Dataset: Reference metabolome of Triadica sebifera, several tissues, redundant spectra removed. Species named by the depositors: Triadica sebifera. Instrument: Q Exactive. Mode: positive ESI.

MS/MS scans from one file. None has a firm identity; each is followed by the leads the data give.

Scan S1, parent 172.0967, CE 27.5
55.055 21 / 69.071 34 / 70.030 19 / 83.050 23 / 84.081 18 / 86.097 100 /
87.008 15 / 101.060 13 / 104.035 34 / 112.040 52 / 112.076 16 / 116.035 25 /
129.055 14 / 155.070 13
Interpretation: C8H14NO3+; most likely C8H13NO3 as [M+H]+. No structure assigned. Estimated probability 0.79.
Assigned peaks: 55.055: C4H7+; 69.071: C5H9+; 70.030: C3H4NO+; 83.050: C5H7O+ (C3H7NO2 lost); 84.081: C5H10N+ (C3H4O3 lost); 86.097: C5H12N+ (C3H2O3 lost); 87.008: C3H3O3+ (C5H11N lost); 101.060: C5H9O2+ (C3H5NO lost); 104.035: C3H6NO3+ (C5H8 lost); 112.040: C5H6NO2+ (C3H8O lost); 112.076: C6H10NO+ (C2H4O2 lost); 116.035: C4H6NO3+ (C4H8 lost); 129.055: C6H9O3+ (C2H5N lost); 155.070: C8H11O3+ (NH3 lost)

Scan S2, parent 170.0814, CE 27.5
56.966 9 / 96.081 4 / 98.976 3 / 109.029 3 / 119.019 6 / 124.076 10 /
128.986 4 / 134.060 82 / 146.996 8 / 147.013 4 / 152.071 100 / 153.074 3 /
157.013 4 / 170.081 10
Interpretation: Likely pyridoxine, Cc1ncc(CO)c(CO)c1O (C8H11NO3, [M+H]+). Likely class: Pyridines and derivatives. Estimated probability 0.84.
Assigned peaks: 96.081: C6H10N+ (C2H2O3 lost); 124.076: C7H10NO+ (CH2O2 lost); 134.060: C8H8NO+ (2 H2O lost); 152.071: C8H10NO2+ (H2O lost); 170.081: C8H12NO3+ (precursor)
Chance of each structure for C8H11NO3 [M+H]+: 0.84 pyridoxine, Cc1ncc(CO)c(CO)c1O; 0.16 other

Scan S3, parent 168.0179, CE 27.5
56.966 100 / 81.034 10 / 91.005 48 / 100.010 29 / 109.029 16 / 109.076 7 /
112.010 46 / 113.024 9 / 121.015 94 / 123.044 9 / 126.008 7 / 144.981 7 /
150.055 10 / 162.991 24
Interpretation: No confident match or formula.

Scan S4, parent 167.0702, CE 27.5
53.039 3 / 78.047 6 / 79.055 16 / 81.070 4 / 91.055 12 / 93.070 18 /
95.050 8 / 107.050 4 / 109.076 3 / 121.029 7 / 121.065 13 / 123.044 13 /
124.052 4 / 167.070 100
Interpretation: C9H11O3+; most likely C9H10O3 as [M+H]+. No structure assigned. Estimated probability 0.80.
Assigned peaks: 53.039: C4H5+; 78.047: C6H6+•; 79.055: C6H7+ (C3H4O3 lost); 81.070: C6H9+ (C3H2O3 lost); 91.055: C7H7+ (C2H4O3 lost); 93.070: C7H9+ (C2H2O3 lost); 95.050: C6H7O+ (C3H4O2 lost); 107.050: C7H7O+ (C2H4O2 lost); 121.029: C7H5O2+ (C2H6O lost); 121.065: C8H9O+ (CH2O2 lost); 123.044: C7H7O2+ (C2H4O lost); 124.052: C7H8O2+•; 167.070: C9H11O3+ (precursor)

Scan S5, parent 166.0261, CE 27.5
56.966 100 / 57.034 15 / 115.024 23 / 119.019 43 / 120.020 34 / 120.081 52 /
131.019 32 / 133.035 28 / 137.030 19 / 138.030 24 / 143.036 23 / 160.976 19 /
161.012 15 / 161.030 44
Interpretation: Neutral losses: CO to 138.030, CH2O2 to 120.020. Low-mass fragments fit 138.030 C5H4N3O2+.

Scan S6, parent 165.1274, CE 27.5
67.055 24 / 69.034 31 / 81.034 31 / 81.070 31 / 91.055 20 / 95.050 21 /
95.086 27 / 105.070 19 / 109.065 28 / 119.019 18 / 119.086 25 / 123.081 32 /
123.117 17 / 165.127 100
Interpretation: Neutral losses: C2H2O to 123.117, C3H6 to 123.081, C2H6O to 119.086, C4H8 to 109.065. Low-mass fragments fit 123.117 C9H15+, 123.081 C8H11O+, 119.086 C9H11+, 109.065 C7H9O+, 105.070 C8H9+, 95.086 C7H11+, 95.050 C6H7O+, 91.055 C7H7+, 81.070 C6H9+.

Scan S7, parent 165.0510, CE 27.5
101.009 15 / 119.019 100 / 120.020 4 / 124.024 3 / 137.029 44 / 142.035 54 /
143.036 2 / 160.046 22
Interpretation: Probably not a sample metabolite as such: magnesium adduct ion, MgC6H9N2O2+. Estimated probability 0.76.

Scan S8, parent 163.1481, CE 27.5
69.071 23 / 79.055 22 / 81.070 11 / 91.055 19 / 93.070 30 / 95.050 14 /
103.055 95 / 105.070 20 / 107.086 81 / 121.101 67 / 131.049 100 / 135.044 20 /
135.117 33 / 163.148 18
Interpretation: Ion formula C12H19+; adduct and structure open. Estimated probability 1.00.
Assigned peaks: 69.071: C5H9+ (C7H10 lost); 79.055: C6H7+ (C6H12 lost); 81.070: C6H9+ (C6H10 lost); 91.055: C7H7+ (C5H12 lost); 93.070: C7H9+ (C5H10 lost); 105.070: C8H9+ (C4H10 lost); 107.086: C8H11+ (C4H8 lost); 121.101: C9H13+ (C3H6 lost); 135.117: C10H15+ (C2H4 lost); 163.148: C12H19+ (precursor)

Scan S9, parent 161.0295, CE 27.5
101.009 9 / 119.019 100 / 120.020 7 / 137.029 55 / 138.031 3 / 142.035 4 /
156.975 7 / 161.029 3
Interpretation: Probably not a sample metabolite as such: magnesium adduct ion, MgC4H9O5+. Estimated probability 0.83.

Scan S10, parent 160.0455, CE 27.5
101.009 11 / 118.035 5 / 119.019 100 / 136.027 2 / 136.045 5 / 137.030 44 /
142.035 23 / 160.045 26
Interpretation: Probably not a sample metabolite as such: magnesium adduct ion, MgC4H10NO4+. Estimated probability 0.59.

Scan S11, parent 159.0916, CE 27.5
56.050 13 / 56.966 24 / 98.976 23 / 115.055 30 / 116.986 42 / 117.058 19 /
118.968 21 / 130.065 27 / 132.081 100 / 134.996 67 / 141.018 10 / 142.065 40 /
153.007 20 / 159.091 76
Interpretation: [M+H]+ of C10H10N2; best candidate, uncertain: 1,5-Naphthalenediamine, Nc1cccc2c(N)cccc12. Estimated probability 0.58.
Assigned peaks: 56.050: C3H6N+; 115.055: C9H7+ (CH4N2 lost); 117.058: C8H7N+•; 130.065: C9H8N+ (CH3N lost); 132.081: C9H10N+ (HCN lost); 142.065: C10H8N+ (NH3 lost); 159.091: C10H11N2+ (precursor)
Chance of each structure for C10H10N2 [M+H]+: 0.58 1,5-Naphthalenediamine, Nc1cccc2c(N)cccc12; 0.12 1,8-Diaminonaphthalene, Nc1cccc2cccc(N)c12; 0.30 other

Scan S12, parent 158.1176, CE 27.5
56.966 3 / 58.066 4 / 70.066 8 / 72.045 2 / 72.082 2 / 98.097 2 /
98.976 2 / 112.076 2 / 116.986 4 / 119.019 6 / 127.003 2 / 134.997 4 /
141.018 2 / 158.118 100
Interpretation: C8H16NO2+; most likely C8H15NO2 as [M+H]+. No structure assigned. Estimated probability 0.77.
Assigned peaks: 58.066: C3H8N+; 70.066: C4H8N+ (C4H8O2 lost); 72.045: C3H6NO+ (C5H10O lost); 72.082: C4H10N+ (C4H6O2 lost); 98.097: C6H12N+ (C2H4O2 lost); 112.076: C6H10NO+ (C2H6O lost); 158.118: C8H16NO2+ (precursor)

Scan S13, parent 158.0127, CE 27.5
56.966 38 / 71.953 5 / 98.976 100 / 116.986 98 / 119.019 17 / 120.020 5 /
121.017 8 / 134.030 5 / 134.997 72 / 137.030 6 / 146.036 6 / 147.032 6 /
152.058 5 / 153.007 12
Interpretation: Probably not a sample metabolite as such: calcium adduct ion, CaC4H8NO3+. Estimated probability 0.91.

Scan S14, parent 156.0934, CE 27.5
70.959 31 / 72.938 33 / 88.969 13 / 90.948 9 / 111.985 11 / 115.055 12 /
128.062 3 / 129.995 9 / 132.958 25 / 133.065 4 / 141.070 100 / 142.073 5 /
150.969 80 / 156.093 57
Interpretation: Low-mass fragments fit 141.070 C11H9+, 115.055 C9H7+.

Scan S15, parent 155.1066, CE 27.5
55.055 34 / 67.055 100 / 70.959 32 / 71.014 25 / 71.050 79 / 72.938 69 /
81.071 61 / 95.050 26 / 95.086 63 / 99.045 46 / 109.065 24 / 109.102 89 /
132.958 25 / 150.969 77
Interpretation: C9H15O2+; most likely C9H14O2 as [M+H]+. No structure assigned. Estimated probability 0.81.
Assigned peaks: 55.055: C4H7+; 67.055: C5H7+ (C4H8O2 lost); 71.014: C3H3O2+ (C6H12 lost); 71.050: C4H7O+ (C5H8O lost); 81.071: C6H9+ (C3H6O2 lost); 95.050: C6H7O+ (C3H8O lost); 95.086: C7H11+ (C2H4O2 lost); 99.045: C5H7O2+ (C4H8 lost); 109.065: C7H9O+ (C2H6O lost); 109.102: C8H13+ (CH2O2 lost)

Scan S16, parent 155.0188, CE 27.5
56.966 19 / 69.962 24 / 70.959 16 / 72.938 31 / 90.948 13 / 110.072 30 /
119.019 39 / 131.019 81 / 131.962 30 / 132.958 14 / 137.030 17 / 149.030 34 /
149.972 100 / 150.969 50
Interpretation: Not annotated.

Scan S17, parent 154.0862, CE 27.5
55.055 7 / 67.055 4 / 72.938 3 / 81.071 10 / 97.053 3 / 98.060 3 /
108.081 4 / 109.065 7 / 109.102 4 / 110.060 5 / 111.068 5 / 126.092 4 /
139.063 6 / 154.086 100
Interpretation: C8H12NO2+; most likely C8H11NO2 as [M+H]+. No structure assigned. Estimated probability 0.84.
Assigned peaks: 55.055: C4H7+ (C4H5NO2 lost); 67.055: C5H7+ (C3H5NO2 lost); 81.071: C6H9+ (C2H3NO2 lost); 98.060: C5H8NO+ (C3H4O lost); 108.081: C7H10N+ (CH2O2 lost); 109.065: C7H9O+ (CH3NO lost); 110.060: C6H8NO+ (C2H4O lost); 126.092: C7H12NO+ (CO lost); 139.063: C7H9NO2+•; 154.086: C8H12NO2+ (precursor)

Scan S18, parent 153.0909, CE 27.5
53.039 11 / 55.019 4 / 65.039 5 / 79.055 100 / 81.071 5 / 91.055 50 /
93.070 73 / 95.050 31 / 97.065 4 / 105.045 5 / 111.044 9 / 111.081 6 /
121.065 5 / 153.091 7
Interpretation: C9H13O2+; most likely C9H12O2 as [M+H]+. No structure assigned. Estimated probability 0.72.
Assigned peaks: 53.039: C4H5+; 65.039: C5H5+ (C4H8O2 lost); 79.055: C6H7+ (C3H6O2 lost); 81.071: C6H9+ (C3H4O2 lost); 91.055: C7H7+ (C2H6O2 lost); 93.070: C7H9+ (C2H4O2 lost); 95.050: C6H7O+ (C3H6O lost); 111.044: C6H7O2+ (C3H6 lost); 111.081: C7H11O+ (C2H2O lost); 121.065: C8H9O+ (CH4O lost); 153.091: C9H13O2+ (precursor)

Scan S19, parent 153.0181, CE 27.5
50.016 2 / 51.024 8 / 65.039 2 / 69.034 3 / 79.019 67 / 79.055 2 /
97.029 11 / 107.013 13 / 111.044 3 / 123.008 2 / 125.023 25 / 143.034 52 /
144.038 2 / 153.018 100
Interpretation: Likely Gallic acid, O=C(O)c1cc(O)c(O)c(O)c1 (C7H6O5, [M+H-H2O]+). Likely class: Benzene and substituted derivatives. Estimated probability 0.78.
Assigned peaks: 51.024: C4H3+; 69.034: C4H5O+ (C3O3 lost); 79.019: C5H3O+ (C2H2O3 lost); 97.029: C5H5O2+ (C2O2 lost); 125.023: C6H5O3+ (CO lost); 153.018: C7H5O4+ (precursor)
Chance of each structure for C7H6O5 [M+H-H2O]+: 0.78 Gallic acid, O=C(O)c1cc(O)c(O)c(O)c1; 0.22 other

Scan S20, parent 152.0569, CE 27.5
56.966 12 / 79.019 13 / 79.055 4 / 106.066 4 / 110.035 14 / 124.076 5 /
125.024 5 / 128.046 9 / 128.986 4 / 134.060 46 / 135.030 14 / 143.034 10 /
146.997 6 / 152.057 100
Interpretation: Tentative composition C5H6N5O+. The call may need more than this one scan.

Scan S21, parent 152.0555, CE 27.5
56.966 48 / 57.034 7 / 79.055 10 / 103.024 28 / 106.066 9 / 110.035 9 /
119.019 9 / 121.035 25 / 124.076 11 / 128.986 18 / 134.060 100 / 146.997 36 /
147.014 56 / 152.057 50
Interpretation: Low-mass fragments fit 110.035 C4H4N3O+.

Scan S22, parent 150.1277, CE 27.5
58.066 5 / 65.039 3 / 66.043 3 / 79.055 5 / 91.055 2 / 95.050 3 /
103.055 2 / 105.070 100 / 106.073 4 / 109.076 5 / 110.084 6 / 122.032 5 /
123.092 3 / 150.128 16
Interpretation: Tentative composition C10H16N+. The call may need more than this one scan. Estimated probability 0.78.
Assigned peaks: 58.066: C3H8N+ (C7H8 lost); 79.055: C6H7+ (C4H9N lost); 105.070: C8H9+ (C2H7N lost); 150.128: C10H16N+ (precursor)

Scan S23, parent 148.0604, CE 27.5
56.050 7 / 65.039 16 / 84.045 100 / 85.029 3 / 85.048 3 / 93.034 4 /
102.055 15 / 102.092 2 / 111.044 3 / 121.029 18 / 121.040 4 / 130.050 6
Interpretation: Likely glutamic acid, NC(CCC(=O)O)C(=O)O (C5H9NO4, [M+H]+). Likely class: Carboxylic acids and derivatives. Estimated probability 0.88.
Assigned peaks: 56.050: C3H6N+ (C2H4O4 lost); 84.045: C4H6NO+ (CH2O2 + H2O lost); 102.055: C4H8NO2+ (CH2O2 lost); 130.050: C5H8NO3+ (H2O lost)
Chance of each structure for C5H9NO4 [M+H]+: 0.88 glutamic acid, NC(CCC(=O)O)C(=O)O; 0.12 other

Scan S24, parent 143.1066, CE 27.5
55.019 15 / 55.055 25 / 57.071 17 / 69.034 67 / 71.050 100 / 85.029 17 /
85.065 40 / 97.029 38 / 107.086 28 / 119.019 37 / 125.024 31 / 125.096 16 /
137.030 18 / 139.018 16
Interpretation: Neutral losses: H2O to 125.096, 2 H2O to 107.086. Low-mass fragments fit 125.096 C8H13O+.

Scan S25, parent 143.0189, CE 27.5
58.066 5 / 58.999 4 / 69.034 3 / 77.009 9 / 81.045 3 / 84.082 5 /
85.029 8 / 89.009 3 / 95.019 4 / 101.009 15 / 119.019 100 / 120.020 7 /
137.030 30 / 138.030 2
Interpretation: Neutral losses: C2H2O to 101.009.

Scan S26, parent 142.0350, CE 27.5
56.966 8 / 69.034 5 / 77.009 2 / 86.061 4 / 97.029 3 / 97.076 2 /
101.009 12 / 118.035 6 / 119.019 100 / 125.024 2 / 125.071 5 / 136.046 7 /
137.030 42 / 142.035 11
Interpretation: Probably not a sample metabolite as such: magnesium adduct ion, MgC4H8NO3+. Estimated probability 0.95.

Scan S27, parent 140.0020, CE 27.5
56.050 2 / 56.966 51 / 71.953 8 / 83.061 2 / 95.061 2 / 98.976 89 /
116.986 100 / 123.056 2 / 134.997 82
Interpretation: Likely inorganic or metal-containing ion. Estimated probability 0.80.

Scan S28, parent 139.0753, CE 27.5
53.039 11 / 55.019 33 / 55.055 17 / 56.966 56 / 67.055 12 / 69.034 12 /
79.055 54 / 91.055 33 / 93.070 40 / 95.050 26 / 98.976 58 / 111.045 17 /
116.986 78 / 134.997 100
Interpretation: Ion formula C8H11O2+; adduct and structure open. Some main peaks are unassigned, so the spectrum may be mixed.

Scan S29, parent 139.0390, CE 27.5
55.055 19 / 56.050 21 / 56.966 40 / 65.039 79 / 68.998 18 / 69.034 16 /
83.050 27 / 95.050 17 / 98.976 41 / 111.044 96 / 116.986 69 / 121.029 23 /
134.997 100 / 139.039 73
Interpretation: C7H7O3+; most likely C7H6O3 as [M+H]+. No structure assigned.
